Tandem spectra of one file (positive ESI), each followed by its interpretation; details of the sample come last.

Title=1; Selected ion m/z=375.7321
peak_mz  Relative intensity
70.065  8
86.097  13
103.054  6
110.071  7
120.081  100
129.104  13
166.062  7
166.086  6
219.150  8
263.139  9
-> By mass alone: 129.104 C6H13N2O+, 120.081 C8H10N+, 110.071 C5H8N3+, 103.054 C8H7+, 86.097 C5H12N+, 70.065 C4H8N+. Often a marker: 120.081 (phenylalanine immonium); isomers are possible. No formula scored well. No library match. Retention time: 3.9 min.

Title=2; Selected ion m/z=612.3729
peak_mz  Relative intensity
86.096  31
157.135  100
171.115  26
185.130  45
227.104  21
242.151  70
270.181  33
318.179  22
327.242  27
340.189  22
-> By mass alone: 157.135 C8H17N2O+, 86.096 C5H12N+. Often a marker: 86.096 (leucine or isoleucine immonium); isomers are possible. No formula scored well. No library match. Retention time: 4.1 min.

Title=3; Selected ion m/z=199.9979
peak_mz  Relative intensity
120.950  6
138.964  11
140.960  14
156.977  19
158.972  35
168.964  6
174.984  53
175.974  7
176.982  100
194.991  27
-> Reads as inorganic or metal-containing ion. Retention time: 4.4 min.

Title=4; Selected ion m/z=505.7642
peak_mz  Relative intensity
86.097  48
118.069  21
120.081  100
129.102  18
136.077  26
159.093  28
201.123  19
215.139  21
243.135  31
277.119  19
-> By mass alone: 136.077 C8H10NO+, 120.081 C8H10N+, 86.097 C5H12N+. Often a marker: 136.077 (tyrosine immonium), 120.081 (phenylalanine immonium), 86.097 (leucine or isoleucine immonium); isomers are possible. No formula scored well. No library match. Retention time: 3.7 min.

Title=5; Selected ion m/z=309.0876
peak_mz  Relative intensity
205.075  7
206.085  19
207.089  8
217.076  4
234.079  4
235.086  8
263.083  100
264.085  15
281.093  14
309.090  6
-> [M+H]+ of C17H12N2O4, probably Flazin, O=C(O)c1cc2c([nH]c3ccccc32)c(-c2ccc(CO)o2)n1. Likely class: Harmala alkaloids. Retention time: 4.4 min.
Possible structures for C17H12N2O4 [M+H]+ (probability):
Flazin, O=C(O)c1cc2c([nH]c3ccccc32)c(-c2ccc(CO)o2)n1 81%
other 19%
Assigned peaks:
309.090 C17H13N2O4+ (precursor)
281.093 C16H13N2O3+ (CO lost)
263.083 C16H11N2O2+ (CH2O2 lost)
235.086 C15H11N2O+ (C2H2O3 lost)
206.085 C14H10N2+•

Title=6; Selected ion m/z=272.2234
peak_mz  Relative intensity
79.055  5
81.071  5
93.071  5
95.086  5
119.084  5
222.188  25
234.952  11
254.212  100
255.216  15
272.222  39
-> [M+H]+ of C15H29NO3; best candidate, uncertain: COC(=O)CCCCCCCC1CCC(O)C(C)N1. Retention time: 3.9 min.
Possible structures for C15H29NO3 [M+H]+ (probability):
COC(=O)CCCCCCCC1CCC(O)C(C)N1 53%
other 47%
Assigned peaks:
272.222 C15H30NO3+ (precursor)
254.212 C15H28NO2+ (H2O lost)
95.086 C7H11+ (C8H19NO3 lost)
93.071 C7H9+ (C8H21NO3 lost)
81.071 C6H9+ (C9H21NO3 lost)
79.055 C6H7+ (C9H23NO3 lost)

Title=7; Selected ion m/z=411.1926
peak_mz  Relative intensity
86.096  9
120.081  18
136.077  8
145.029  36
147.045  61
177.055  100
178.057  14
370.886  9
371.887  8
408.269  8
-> [M+H]+ of C23H26N2O5, probably COc1cc(C=CC(=O)NCCCCNC(=O)C=Cc2ccc(O)cc2)ccc1O. Likely class: Cinnamic acids and derivatives. Retention time: 4.3 min.
Possible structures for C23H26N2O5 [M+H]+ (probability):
COc1cc(C=CC(=O)NCCCCNC(=O)C=Cc2ccc(O)cc2)ccc1O 75%
other 25%
Assigned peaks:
177.055 C10H9O3+ feruloyl acylium
147.045 C9H7O2+ coumaroyl acylium
145.029 C9H5O2+
136.077 C8H10NO+
120.081 C8H10N+

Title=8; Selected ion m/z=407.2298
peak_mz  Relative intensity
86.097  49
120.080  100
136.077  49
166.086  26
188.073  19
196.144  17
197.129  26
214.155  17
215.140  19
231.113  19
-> [M+H]+ of C20H30N4O5; a weak lead is Gln-Leu-Phe, CC(C)CC(NC(=O)C(N)CCC(N)=O)C(=O)NC(Cc1ccccc1)C(=O)O or something close to it. Likely class: Polypeptides. Retention time: 3.6 min.
Assigned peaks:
231.113 C13H15N2O2+ (C7H16N2O3 lost)
215.140 C10H19N2O3+ (C10H12N2O2 lost)
214.155 C10H20N3O2+ (C10H11NO3 lost)
197.129 C10H17N2O2+
196.144 C10H18N3O+
166.086 C9H12NO2+
136.077 C8H10NO+
120.080 C8H10N+
86.097 C5H12N+

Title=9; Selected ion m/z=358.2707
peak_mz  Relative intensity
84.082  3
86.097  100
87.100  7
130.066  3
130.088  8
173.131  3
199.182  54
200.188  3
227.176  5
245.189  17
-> Likely formula C18H35N3O4 ([M+H]+, ion C18H36N3O4+). Retention time: 3.7 min.
Possible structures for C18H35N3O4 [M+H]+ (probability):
Leu-leu-leu, CC(C)CC(N)C(=O)NC(CC(C)C)C(=O)NC(CC(C)C)C(=O)O 15%
Ile-Ile-Ile, CCC(C)C(N)C(=O)NC(C(=O)NC(C(=O)O)C(C)CC)C(C)CC 4%
other 81%
Assigned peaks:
245.189 C15H23N3+•
227.176 C12H23N2O2+ (C6H13NO2 lost)
199.182 C11H23N2O+ (C7H13NO3 lost)
86.097 C5H12N+

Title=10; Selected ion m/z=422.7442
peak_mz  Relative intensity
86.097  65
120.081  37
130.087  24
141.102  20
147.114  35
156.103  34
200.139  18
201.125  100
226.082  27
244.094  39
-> By mass alone: 156.103 C8H14NO2+, 120.081 C8H10N+, 86.097 C5H12N+. Often a marker: 120.081 (phenylalanine immonium), 86.097 (leucine or isoleucine immonium); isomers are possible. No formula scored well. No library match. Retention time: 3.6 min.

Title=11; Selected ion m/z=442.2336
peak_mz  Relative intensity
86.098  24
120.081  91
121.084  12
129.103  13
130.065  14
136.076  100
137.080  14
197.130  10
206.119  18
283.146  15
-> Likely formula C24H31N3O5 ([M+H]+, ion C24H32N3O5+). Retention time: 3.9 min.
Possible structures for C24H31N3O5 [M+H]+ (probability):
Phe-Tyr-Leu, CC(C)CC(NC(=O)C(Cc1ccc(O)cc1)NC(=O)C(N)Cc1ccccc1)C(=O)O 15%
Tyr-Phe-Ile, CCC(C)C(NC(=O)C(Cc1ccccc1)NC(=O)C(N)Cc1ccc(O)cc1)C(=O)O 14%
Tyr-Phe-Leu, CC(C)CC(NC(=O)C(Cc1ccccc1)NC(=O)C(N)Cc1ccc(O)cc1)C(=O)O 12%
Phe-Tyr-Ile, CCC(C)C(NC(=O)C(Cc1ccc(O)cc1)NC(=O)C(N)Cc1ccccc1)C(=O)O 7%
Phe-Leu-Tyr, CC(C)CC(NC(=O)C(N)Cc1ccccc1)C(=O)NC(Cc1ccc(O)cc1)C(=O)O 6%
other 46%
Assigned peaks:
283.146 C17H19N2O2+ (C7H13NO3 lost)
206.119 C12H16NO2+
197.130 C10H17N2O2+
136.076 C8H10NO+
130.065 C9H8N+
129.103 C6H13N2O+
120.081 C8H10N+
86.098 C5H12N+

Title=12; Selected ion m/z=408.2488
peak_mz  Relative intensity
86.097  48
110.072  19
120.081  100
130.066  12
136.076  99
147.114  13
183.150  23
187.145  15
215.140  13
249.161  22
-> [M+H]+ of C21H33N3O5; a weak lead is Neurotensin 11-13, CCC(C)C(NC(=O)C(N)Cc1ccc(O)cc1)C(=O)NC(CC(C)C)C(=O)O or something close to it. Retention time: 3.7 min.
Assigned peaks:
249.161 C14H21N2O2+ (C7H13NO3 lost)
215.140 C10H19N2O3+ (C11H15NO2 lost)
187.145 C9H19N2O2+
183.150 C10H19N2O+
147.114 C6H15N2O2+
136.076 C8H10NO+
130.066 C9H8N+
120.081 C8H10N+
110.072 C5H8N3+
86.097 C5H12N+

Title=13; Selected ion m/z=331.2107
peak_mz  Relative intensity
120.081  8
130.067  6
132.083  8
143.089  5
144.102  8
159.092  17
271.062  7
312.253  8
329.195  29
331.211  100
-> By mass alone: 120.081 C8H10N+. Often a marker: 120.081 (phenylalanine immonium); isomers are possible. No formula scored well. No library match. Retention time: 4.1 min.

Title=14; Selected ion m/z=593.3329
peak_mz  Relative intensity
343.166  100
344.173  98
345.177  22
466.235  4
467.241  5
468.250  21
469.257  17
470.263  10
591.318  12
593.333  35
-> Likely formula C33H44N4O6 ([M+H]+, ion C33H45N4O6+). Likely class: Tetrapyrroles and derivatives. Retention time: 4.4 min.
Possible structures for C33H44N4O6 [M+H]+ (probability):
CCC1=C(C)C(=O)NC1CC1=NC(=Cc2[nH]c(CC3NC(=O)C(CC)C3C)c(C)c2CCC(=O)O)C(CCC(=O)O)=C1C (in silico) 12%
CCC=C(C)C(Cc1[nH]c(C=C2N=C(CC3NC(=O)C(C)=C3CC)C(C)=C2CCC(=O)O)c(CCC(=O)O)c1C)NC=O 4%
other 84%
Assigned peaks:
593.333 C33H45N4O6+ (precursor)
469.257 C26H35N3O5+•
468.250 C26H34N3O5+ (C7H11NO lost)
466.235 C26H32N3O5+ (C7H13NO lost)
344.173 C19H24N2O4+•
343.166 C19H23N2O4+

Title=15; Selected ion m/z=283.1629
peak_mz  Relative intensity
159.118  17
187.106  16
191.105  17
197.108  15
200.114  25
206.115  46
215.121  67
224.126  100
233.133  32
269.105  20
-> No formula scored well. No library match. Retention time: 5.1 min.

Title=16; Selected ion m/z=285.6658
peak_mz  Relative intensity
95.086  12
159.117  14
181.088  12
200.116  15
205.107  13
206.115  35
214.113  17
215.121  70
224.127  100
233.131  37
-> No formula scored well. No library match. Retention time: 5.3 min.

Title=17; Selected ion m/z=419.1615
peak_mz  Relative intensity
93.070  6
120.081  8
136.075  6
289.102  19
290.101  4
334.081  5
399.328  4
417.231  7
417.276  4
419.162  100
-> By mass alone: 120.081 C8H10N+, 93.070 C7H9+. Often a marker: 120.081 (phenylalanine immonium); isomers are possible. No formula scored well. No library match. Retention time: 4.5 min.

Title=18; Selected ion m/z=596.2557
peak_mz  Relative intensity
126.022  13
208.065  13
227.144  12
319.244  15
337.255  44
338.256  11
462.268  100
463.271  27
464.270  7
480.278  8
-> [M+H]+ of C26H45NO10S2; a weak lead is 3-Sulfocholyltaurine, CC(CCC(=O)NCCS(=O)(=O)O)C1CCC2C3C(O)CC4CC(OS(=O)(=O)O)CCC4(C)C3CC(O)C12C or something close to it. Likely class: Steroids and steroid derivatives. Retention time: 4.7 min.
Possible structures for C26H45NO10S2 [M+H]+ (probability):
3-Sulfocholyltaurine, CC(CCC(=O)NCCS(=O)(=O)O)C1CCC2C3C(O)CC4CC(OS(=O)(=O)O)CCC4(C)C3CC(O)C12C 40%
CC(CCC(=O)NCCS(=O)(=O)O)C1CCC2C3C(OS(=O)(=O)O)CC4CC(O)CCC4(C)C3CC(O)C12C 13%
CC(CCC(=O)NCCS(=O)(=O)O)C1CCC2C3C(OS(=O)(=O)O)C(O)C4CC(O)CCC4(C)C3CCC12C 6%
other 41%
Assigned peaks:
337.255 C24H33O+
319.244 C24H31+
227.144 C16H19O+
208.065 C7H14NO4S+
126.022 C2H8NO3S+

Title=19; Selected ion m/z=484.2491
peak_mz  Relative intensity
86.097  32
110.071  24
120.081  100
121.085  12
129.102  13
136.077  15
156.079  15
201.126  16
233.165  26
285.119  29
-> By mass alone: 136.077 C8H10NO+, 120.081 C8H10N+, 110.071 C5H8N3+, 86.097 C5H12N+. Often a marker: 120.081 (phenylalanine immonium), 110.071 (histidine immonium), 86.097 (leucine or isoleucine immonium); isomers are possible. No formula scored well. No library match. Retention time: 3.6 min.

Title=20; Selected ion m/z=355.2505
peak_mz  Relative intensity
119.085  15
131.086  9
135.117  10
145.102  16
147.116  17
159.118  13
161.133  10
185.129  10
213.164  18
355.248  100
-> Composition C20H35O5+; not identified further. This scan alone may not settle the call. Retention time: 4.9 min.

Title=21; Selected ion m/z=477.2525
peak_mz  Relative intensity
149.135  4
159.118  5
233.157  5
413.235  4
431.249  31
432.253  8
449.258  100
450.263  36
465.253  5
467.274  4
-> Precursor loses CO to 449.258, CH2O2 to 431.249. By mass alone: 159.118 C12H15+. No formula scored well. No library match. Retention time: 5.7 min.

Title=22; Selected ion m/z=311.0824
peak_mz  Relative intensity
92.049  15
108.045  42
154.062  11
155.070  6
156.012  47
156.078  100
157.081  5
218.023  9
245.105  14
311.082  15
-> [M+H]+ of C12H14N4O4S, probably Sulfadimethoxine, COc1cc(NS(=O)(=O)c2ccc(N)cc2)nc(OC)n1. Likely class: Benzene and substituted derivatives. Retention time: 4.2 min.
Possible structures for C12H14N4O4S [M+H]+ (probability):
Sulfadimethoxine, COc1cc(NS(=O)(=O)c2ccc(N)cc2)nc(OC)n1 79%
sulphamoprine, COc1cc(OC)nc(NS(=O)(=O)c2ccc(N)cc2)n1 9%
Sulfadoxine, COc1ncnc(NS(=O)(=O)c2ccc(N)cc2)c1OC 5%
other 7%
Assigned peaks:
311.082 C12H15N4O4S+ (precursor)
245.105 C12H13N4O2+ (H2O2S lost)
218.023 C6H8N3O4S+ from *S(=O)(=O)Nc1cc(OC)nc(OC)n1
156.078 C6H10N3O2+ from *Nc1cc(OC)nc(OC)n1
156.012 C6H6NO2S+ from *S(=O)(=O)c1ccc(N)cc1
154.062 C6H8N3O2+ from *Nc1cc(OC)nc(OC)n1
108.045 C6H6NO+
92.049 C6H6N+ from *c1ccc(N)cc1

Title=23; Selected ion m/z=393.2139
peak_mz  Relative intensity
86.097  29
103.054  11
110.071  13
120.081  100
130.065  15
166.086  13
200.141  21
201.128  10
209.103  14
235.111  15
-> [M+H]+ of C19H28N4O5; a weak lead is Leu-Asn-Phe, CC(C)CC(N)C(=O)NC(CC(N)=O)C(=O)NC(Cc1ccccc1)C(=O)O or something close to it. Likely class: Polypeptides. Retention time: 3.7 min.
Assigned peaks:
209.103 C9H13N4O2+ (C10H16O3 lost)
201.128 C14H17O+ (C5H12N4O4 lost)
200.141 C9H18N3O2+ (C10H11NO3 lost)
130.065 C9H8N+
120.081 C8H10N+
110.071 C5H8N3+
103.054 C8H7+
86.097 C5H12N+

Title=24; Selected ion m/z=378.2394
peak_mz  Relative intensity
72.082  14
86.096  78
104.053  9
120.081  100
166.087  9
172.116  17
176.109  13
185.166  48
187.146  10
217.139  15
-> [M+H]+ of C20H31N3O4; a weak lead is Val-Leu-Phe, CC(C)CC(NC(=O)C(N)C(C)C)C(=O)NC(Cc1ccccc1)C(=O)O or something close to it. Likely class: Polypeptides. Retention time: 3.7 min.
Assigned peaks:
187.146 C9H19N2O2+ (C11H13NO2 lost)
185.166 C10H21N2O+ (C10H11NO3 lost)
166.087 C9H12NO2+
120.081 C8H10N+
86.096 C5H12N+
72.082 C4H10N+

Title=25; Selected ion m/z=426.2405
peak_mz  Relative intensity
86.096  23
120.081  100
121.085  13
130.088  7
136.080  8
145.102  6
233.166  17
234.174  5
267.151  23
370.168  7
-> [M+H]+ of C24H31N3O4; a weak lead is Leu-Phe-Phe, CC(C)CC(N)C(=O)NC(Cc1ccccc1)C(=O)NC(Cc1ccccc1)C(=O)O or something close to it. Likely class: Polypeptides. Retention time: 4.3 min.
Possible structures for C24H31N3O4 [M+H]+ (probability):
Phe-Leu-Phe, CC(C)CC(NC(=O)C(N)Cc1ccccc1)C(=O)NC(Cc1ccccc1)C(=O)O 25%
Leu-Phe-Phe, CC(C)CC(N)C(=O)NC(Cc1ccccc1)C(=O)NC(Cc1ccccc1)C(=O)O 14%
Phe-Phe-Leu, CC(C)CC(NC(=O)C(Cc1ccccc1)NC(=O)C(N)Cc1ccccc1)C(=O)O 4%
Phe-Ile-Phe, CCC(C)C(NC(=O)C(N)Cc1ccccc1)C(=O)NC(Cc1ccccc1)C(=O)O 3%
other 54%
Assigned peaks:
267.151 C17H19N2O+ (C7H13NO3 lost)
233.166 C14H21N2O+ (C10H11NO3 lost)
145.102 C11H13+
120.081 C8H10N+
86.096 C5H12N+

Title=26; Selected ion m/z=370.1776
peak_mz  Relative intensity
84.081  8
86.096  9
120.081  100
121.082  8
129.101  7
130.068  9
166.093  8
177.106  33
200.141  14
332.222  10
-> [M+H]+ of C20H23N3O4; a weak lead is Gly-Phe-Phe, NCC(=O)NC(Cc1ccccc1)C(=O)NC(Cc1ccccc1)C(=O)O or something close to it. Likely class: Carboxylic acids and derivatives. This scan alone may not settle the call. Retention time: 3.8 min.
Possible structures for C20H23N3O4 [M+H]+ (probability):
Gly-Phe-Phe, NCC(=O)NC(Cc1ccccc1)C(=O)NC(Cc1ccccc1)C(=O)O 60%
Phe-Gly-Phe, NC(Cc1ccccc1)C(=O)NCC(=O)NC(Cc1ccccc1)C(=O)O 4%
other 36%
Assigned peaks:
200.141 C9H18N3O2+ (C11H6O2 lost)
120.081 C8H10N+
86.096 C5H12N+
84.081 C5H10N+

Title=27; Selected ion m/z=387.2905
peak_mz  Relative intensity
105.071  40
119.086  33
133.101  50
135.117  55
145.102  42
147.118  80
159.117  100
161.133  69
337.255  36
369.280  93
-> Likely COC(=O)CCC(C)C1CCC2C3C(O)C(O)C4CC(O)CCC4(C)C3CCC12C or a close isomer (C25H42O5, [M+H-2H2O]+). Likely class: Steroids and steroid derivatives. Retention time: 5.8 min.
Possible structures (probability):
COC(=O)CCC(C)C1CCC2C3C(O)C(O)C4CC(O)CCC4(C)C3CCC12C as [M+H-2H2O]+ 23%
COC(=O)CCC(C)C1CCC2C3C(O)CC4(O)CC(O)CCC4(C)C3CCC12C as [M+H-2H2O]+ 8%
COC(=O)CCC(C)C1CCC2C3CC(=O)C4CC(O)CCC4(C)C3CCC12C as [M+H-H2O]+ 4%
other 65%
Assigned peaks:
369.280 C25H37O2+ (H2O lost)
337.255 C24H33O+ (CH6O2 lost)
161.133 C12H17+
159.117 C12H15+
147.118 C11H15+
145.102 C11H13+
135.117 C10H15+
133.101 C10H13+
119.086 C9H11+
105.071 C8H9+

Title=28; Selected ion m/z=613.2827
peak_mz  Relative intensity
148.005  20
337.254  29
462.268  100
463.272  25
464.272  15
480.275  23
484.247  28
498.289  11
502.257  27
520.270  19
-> Tentative composition C26H49N2O10S2+. Retention time: 4.7 min.
Possible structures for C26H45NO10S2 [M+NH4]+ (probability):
3-Sulfocholyltaurine, CC(CCC(=O)NCCS(=O)(=O)O)C1CCC2C3C(O)CC4CC(OS(=O)(=O)O)CCC4(C)C3CC(O)C12C 42%
CC(CCC(=O)NCCS(=O)(=O)O)C1CCC2C3C(OS(=O)(=O)O)CC4CC(O)CCC4(C)C3CC(O)C12C 6%
other 52%
Assigned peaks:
520.270 C25H44O9S+•
462.268 C22H40NO9+ (C4H9NOS2 lost)

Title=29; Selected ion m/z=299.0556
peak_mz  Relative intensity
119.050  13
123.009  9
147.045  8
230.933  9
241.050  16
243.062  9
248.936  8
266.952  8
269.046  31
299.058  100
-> [M+H]+ of C16H10O6; best candidate, uncertain: Irilone, O=c1c(-c2ccc(O)cc2)coc2cc3c(c(O)c12)OCO3. Likely class: Isoflavonoids. Retention time: 5.3 min.
Possible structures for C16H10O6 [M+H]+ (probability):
Irilone, O=c1c(-c2ccc(O)cc2)coc2cc3c(c(O)c12)OCO3 60%
8,9-dihydroxy-7-phenyl-[1,3]dioxolo[4,5-g]chromen-6-one, O=c1oc2cc3c(c(O)c2c(O)c1-c1ccccc1)OCO3 3%
other 37%
Assigned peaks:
299.058 C16H11O6+ (precursor)
269.046 C15H9O5+ (CH2O lost)
241.050 C14H9O4+ (C2H2O2 lost)
147.045 C9H7O2+ (C7H4O4 lost)
119.050 C8H7O+ (C8H4O5 lost)

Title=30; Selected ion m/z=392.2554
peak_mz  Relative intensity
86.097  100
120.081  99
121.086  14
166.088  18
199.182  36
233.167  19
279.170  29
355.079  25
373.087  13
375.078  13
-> [M+H]+ of C21H33N3O4; a weak lead is Leu-Ile-Phe, CCC(C)C(NC(=O)C(N)CC(C)C)C(=O)NC(Cc1ccccc1)C(=O)O or something close to it. Retention time: 4.0 min.
Possible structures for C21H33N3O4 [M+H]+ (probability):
Leu-Leu-Phe, CC(C)CC(N)C(=O)NC(CC(C)C)C(=O)NC(Cc1ccccc1)C(=O)O 23%
Ile-Leu-Phe, CCC(C)C(N)C(=O)NC(CC(C)C)C(=O)NC(Cc1ccccc1)C(=O)O 4%
Leu-Ile-Phe, CCC(C)C(NC(=O)C(N)CC(C)C)C(=O)NC(Cc1ccccc1)C(=O)O 3%
other 70%
Assigned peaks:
279.170 C15H23N2O3+ (C6H11NO lost)
233.167 C14H21N2O+ (C7H13NO3 lost)
199.182 C11H23N2O+ (C10H11NO3 lost)
166.088 C9H12NO2+
120.081 C8H10N+
86.097 C5H12N+

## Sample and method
Source: Mus musculus
Mass spectrometer: maXis
Study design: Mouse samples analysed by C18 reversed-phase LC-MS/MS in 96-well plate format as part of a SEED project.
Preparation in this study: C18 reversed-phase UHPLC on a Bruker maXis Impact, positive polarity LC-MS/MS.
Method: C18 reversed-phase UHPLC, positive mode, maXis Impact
Dataset: SEED - select analysis files
MassIVE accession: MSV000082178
